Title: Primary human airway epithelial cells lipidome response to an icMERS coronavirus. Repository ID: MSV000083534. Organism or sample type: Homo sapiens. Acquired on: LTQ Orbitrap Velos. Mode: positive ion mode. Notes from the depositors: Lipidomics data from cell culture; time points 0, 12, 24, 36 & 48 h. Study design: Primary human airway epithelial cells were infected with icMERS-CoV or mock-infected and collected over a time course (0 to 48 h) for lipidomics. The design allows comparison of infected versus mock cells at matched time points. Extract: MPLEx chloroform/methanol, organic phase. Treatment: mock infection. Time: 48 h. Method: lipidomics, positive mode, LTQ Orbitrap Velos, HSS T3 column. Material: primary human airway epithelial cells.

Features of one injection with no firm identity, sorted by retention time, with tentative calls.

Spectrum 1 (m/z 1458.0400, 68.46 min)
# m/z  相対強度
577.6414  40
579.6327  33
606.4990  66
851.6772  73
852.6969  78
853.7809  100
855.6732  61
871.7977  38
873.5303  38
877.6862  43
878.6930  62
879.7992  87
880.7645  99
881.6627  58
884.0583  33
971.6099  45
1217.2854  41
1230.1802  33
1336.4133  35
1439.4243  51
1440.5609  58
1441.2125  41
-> Ion formula probably C81H151O17P2+. This ion alone may not settle the call. Some main peaks are unassigned, so the spectrum may be mixed.

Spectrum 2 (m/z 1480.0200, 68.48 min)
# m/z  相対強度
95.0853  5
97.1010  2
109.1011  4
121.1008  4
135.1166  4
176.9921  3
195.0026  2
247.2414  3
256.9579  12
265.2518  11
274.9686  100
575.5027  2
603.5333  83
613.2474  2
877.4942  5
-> C81H150NaO17P2+; most likely C81H150O17P2 as [M+Na]+. No structure assigned. Confidence 0.74.
Peak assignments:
  m/z 95.0853 C7H11+
  m/z 256.9579 C3H8NaO8P2+
  m/z 265.2518 C18H33O+
  m/z 274.9686 C3H10NaO9P2+

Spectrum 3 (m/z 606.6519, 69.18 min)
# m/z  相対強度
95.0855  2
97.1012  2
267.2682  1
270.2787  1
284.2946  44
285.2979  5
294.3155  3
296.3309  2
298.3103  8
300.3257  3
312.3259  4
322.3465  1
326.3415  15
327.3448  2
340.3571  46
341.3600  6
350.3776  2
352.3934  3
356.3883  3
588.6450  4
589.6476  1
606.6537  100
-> Ion formula probably C41H84NO+. Confidence 0.67.
Peak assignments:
  m/z 97.1012 C7H13+
  m/z 284.2946 C18H38NO+
  m/z 294.3155 C20H40N+
  m/z 296.3309 C20H42N+
  m/z 298.3103 C19H40NO+
  m/z 300.3257 C19H42NO+
  m/z 312.3259 C20H42NO+
  m/z 326.3415 C21H44NO+
  m/z 340.3571 C22H46NO+
  m/z 350.3776 C24H48N+
  m/z 352.3934 C24H50N+
  m/z 356.3883 C23H50NO+
  m/z 588.6450 C41H82N+ (loss of H2O)
  m/z 606.6537 C41H84NO+ precursor
Chance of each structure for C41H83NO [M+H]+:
  0.07 CCCCCCCCCCCCCCCCCCCCCC(=O)NCCCCCCCCCCCCCCCCCCC (in silico)
  0.05 CCCCCCCCCCCCCCCCCCCCCCCNC(=O)CCCCCCCCCCCCCCCCC (in silico)
  0.88 other

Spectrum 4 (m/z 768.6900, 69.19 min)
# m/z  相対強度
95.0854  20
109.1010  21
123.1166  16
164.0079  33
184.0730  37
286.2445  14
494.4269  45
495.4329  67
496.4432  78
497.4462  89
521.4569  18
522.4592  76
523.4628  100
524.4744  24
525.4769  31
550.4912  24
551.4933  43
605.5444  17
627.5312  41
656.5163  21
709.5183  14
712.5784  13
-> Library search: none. No formula scored well. Small ions: 123.1166 C9H15+, 109.1010 C8H13+, 95.0854 C7H11+.

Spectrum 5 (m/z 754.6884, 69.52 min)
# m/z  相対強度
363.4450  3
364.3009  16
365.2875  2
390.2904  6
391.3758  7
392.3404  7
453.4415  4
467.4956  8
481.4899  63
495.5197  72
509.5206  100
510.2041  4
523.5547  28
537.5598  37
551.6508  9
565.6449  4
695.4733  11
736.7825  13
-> Ion formula probably C46H92NO6+.

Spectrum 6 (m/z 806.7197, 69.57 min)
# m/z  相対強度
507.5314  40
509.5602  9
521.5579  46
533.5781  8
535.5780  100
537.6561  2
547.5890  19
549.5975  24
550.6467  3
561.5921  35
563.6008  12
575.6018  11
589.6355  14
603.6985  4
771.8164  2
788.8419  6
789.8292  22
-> Ion formula probably C50H96NO6+.

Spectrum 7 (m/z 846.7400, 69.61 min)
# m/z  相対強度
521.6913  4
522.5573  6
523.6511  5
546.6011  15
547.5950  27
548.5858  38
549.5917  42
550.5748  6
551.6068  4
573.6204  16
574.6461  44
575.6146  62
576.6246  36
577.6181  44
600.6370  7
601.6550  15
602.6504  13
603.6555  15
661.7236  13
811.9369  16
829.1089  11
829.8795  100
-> Ion formula probably C53H98NO6+. The selected precursor is its M+2 isotope peak.

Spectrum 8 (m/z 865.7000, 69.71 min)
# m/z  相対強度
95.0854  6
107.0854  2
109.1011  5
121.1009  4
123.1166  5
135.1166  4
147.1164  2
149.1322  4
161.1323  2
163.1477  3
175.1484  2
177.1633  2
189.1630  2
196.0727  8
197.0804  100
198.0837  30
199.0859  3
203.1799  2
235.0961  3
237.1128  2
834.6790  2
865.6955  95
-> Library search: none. No formula scored well. Small ions: 109.1011 C8H13+, 95.0854 C7H11+.
